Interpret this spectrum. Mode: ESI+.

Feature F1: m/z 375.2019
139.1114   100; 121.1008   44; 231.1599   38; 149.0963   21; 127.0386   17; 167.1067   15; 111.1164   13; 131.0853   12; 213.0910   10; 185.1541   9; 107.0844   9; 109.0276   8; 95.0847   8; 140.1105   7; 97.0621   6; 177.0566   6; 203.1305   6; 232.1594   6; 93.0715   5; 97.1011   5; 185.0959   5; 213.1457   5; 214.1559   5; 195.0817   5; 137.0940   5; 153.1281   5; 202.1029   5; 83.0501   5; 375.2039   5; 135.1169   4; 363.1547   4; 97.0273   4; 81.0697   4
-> Candidate ion formulas, none certain: C19H27N4O4+, score 0.25. By mass alone: 167.1067 C10H15O2+, 149.0963 C10H13O+, 139.1114 C9H15O+, 127.0386 C6H7O3+, 121.1008 C9H13+. Eluted at 301 s.

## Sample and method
Source given for the study: food metagenome
MS platform: maXis
Preparation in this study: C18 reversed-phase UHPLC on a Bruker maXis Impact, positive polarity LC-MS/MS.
Setting: food
Method: maXis Impact C18 RP-UHPLC positive mode
Material: Raw Honey
Project: GFOP CMI workshop test data
